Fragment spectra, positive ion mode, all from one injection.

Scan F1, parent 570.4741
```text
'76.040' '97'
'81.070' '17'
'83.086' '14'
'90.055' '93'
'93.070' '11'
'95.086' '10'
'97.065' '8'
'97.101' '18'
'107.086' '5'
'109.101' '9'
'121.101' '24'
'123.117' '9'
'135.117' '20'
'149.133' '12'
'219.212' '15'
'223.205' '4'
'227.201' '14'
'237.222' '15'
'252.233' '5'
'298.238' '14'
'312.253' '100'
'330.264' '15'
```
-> Ion C33H64NO6+, likely [M+H]+ of C33H63NO6; structure open. (p = 0.83). Retention 6.1 min.
Chance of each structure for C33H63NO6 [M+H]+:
  COC(=O)CNC(=O)CC(CCCCCCCCCC(C)C)OC(=O)CC(O)CCCCCCCCCC(C)C (in silico): 14%
  CC(C)CCCCCCCCCCC(CC(=O)NCC(=O)O)OC(=O)CC(O)CCCCCCCCCC(C)C (in silico): 3%
  something else: 83%
Fragment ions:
  76.040 = C2H6NO2+
  81.070 = C6H9+
  83.086 = C6H11+
  90.055 = C3H8NO2+
  93.070 = C7H9+
  95.086 = C7H11+
  97.065 = C6H9O+
  97.101 = C7H13+
  107.086 = C8H11+
  109.101 = C8H13+
  121.101 = C9H13+
  123.117 = C9H15+
  135.117 = C10H15+
  149.133 = C11H17+
  219.212 = C16H27+
  223.205 = C15H27O+
  227.201 = C14H27O2+
  237.222 = C16H29O+
  252.233 = C16H30NO+
  298.238 = C17H32NO3+
  312.253 = C18H34NO3+
  330.264 = C18H36NO4+

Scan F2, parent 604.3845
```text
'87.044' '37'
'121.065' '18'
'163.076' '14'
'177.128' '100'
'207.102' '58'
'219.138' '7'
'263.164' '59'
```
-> Likely Cc1cc(CCC(=O)OCCOCCOCCOC(=O)CCc2cc(C)c(O)c(C(C)(C)C)c2)cc(C(C)(C)C)c1O (C34H50O8, [M+NH4]+). (p = 0.85). Retention 6.2 min.
Chance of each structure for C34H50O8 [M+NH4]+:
  Cc1cc(CCC(=O)OCCOCCOCCOC(=O)CCc2cc(C)c(O)c(C(C)(C)C)c2)cc(C(C)(C)C)c1O: 85%
  something else: 15%
Fragment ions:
  87.044 = C4H7O2+
  121.065 = C8H9O+
  163.076 = C10H11O2+
  177.128 = C12H17O+ (*Cc1cc(C)c(O)c(C(C)(C)C)c1)
  207.102 = C12H15O3+
  219.138 = C14H19O2+ (*C(=O)CCc1cc(C)c(O)c(C(C)(C)C)c1)
  263.164 = C16H23O3+ (*CCOC(=O)CCc1cc(C)c(O)c(C(C)(C)C)c1)

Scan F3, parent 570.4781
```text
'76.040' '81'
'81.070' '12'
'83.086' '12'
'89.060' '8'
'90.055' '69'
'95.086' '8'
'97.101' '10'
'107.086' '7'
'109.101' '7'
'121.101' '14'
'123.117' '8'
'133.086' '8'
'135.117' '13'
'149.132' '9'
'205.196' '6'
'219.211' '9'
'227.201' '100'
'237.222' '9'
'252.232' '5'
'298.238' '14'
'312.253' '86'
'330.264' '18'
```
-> No annotation. Retention 6.1 min.

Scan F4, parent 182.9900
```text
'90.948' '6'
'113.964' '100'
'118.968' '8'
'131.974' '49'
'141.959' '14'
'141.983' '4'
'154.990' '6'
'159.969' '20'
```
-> Likely inorganic or metal-containing ion. (p = 0.80). Retention 6.2 min.

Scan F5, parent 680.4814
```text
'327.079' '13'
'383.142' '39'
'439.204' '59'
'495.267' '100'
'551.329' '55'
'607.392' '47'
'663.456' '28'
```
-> Likely Tris(2,4-di-tert-butylphenyl)phosphate, CC(C)(C)c1ccc(OP(=O)(Oc2ccc(C(C)(C)C)cc2C(C)(C)C)Oc2ccc(C(C)(C)C)cc2C(C)(C)C)c(C(C)(C)C)c1 (C42H63O4P, [M+NH4]+). (p = 0.84). Retention 6.2 min.
Chance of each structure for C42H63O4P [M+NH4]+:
  Tris(2,4-di-tert-butylphenyl)phosphate, CC(C)(C)c1ccc(OP(=O)(Oc2ccc(C(C)(C)C)cc2C(C)(C)C)Oc2ccc(C(C)(C)C)cc2C(C)(C)C)c(C(C)(C)C)c1: 84%
  something else: 16%
Fragment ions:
  327.079 = C18H16O4P+
  383.142 = C22H24O4P+
  439.204 = C26H32O4P+
  495.267 = C30H40O4P+ loss of C12H27N
  551.329 = C34H48O4P+ loss of C8H19N
  607.392 = C38H56O4P+ loss of C4H11N
  663.456 = C42H64O4P+ loss of NH3

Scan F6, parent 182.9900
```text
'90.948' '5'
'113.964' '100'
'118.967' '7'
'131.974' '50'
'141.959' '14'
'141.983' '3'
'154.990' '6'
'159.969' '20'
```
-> Likely inorganic or metal-containing ion. (p = 0.80). Retention 6.1 min.

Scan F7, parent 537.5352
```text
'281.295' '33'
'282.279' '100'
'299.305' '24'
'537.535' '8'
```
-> [M+H]+ of C34H68N2O2; a weak lead is N-[2-(hexadecanoylamino)ethyl]hexadecanamide, CCCCCCCCCCCCCCCC(=O)NCCNC(=O)CCCCCCCCCCCCCCC or something close to it. (p = 0.63). Retention 6.1 min.
Chance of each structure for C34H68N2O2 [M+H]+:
  N-[2-(hexadecanoylamino)ethyl]hexadecanamide, CCCCCCCCCCCCCCCC(=O)NCCNC(=O)CCCCCCCCCCCCCCC: 63%
  2-hexyl-N-[2-(2-hexyldecanoylamino)ethyl]decanamide, CCCCCCCCC(CCCCCC)C(=O)NCCNC(=O)C(CCCCCC)CCCCCCCC: 4%
  something else: 33%
Fragment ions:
  281.295 = C18H37N2+
  282.279 = C18H36NO+
  299.305 = C18H39N2O+
  537.535 = C34H69N2O2+ precursor

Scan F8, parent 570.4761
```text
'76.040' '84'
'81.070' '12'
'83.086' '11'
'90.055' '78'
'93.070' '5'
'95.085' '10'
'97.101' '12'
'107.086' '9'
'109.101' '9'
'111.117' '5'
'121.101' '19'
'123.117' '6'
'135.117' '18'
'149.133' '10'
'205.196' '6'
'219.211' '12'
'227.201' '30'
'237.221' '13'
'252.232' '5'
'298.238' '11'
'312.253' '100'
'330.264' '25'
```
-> Ion C33H64NO6+, likely [M+H]+ of C33H63NO6; structure open. Likely class: Carboxylic acids and derivatives. This scan alone may not settle the call. (p = 0.78). Retention 6.1 min.
Chance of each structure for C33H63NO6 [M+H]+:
  COC(=O)CNC(=O)CC(CCCCCCCCCC(C)C)OC(=O)CC(O)CCCCCCCCCC(C)C (in silico): 11%
  something else: 89%
Fragment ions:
  76.040 = C2H6NO2+
  81.070 = C6H9+
  83.086 = C6H11+
  90.055 = C3H8NO2+
  93.070 = C7H9+
  95.085 = C7H11+
  97.101 = C7H13+
  107.086 = C8H11+
  109.101 = C8H13+
  111.117 = C8H15+
  121.101 = C9H13+
  123.117 = C9H15+
  135.117 = C10H15+
  149.133 = C11H17+
  205.196 = C15H25+
  219.211 = C16H27+
  227.201 = C14H27O2+
  237.221 = C16H29O+
  252.232 = C16H30NO+
  298.238 = C17H32NO3+
  312.253 = C18H34NO3+
  330.264 = C18H36NO4+

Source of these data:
Acquired on: Q-Exactive
Sample metadata: run type: blank
Dataset: Pseudonitzschia Metabolomes
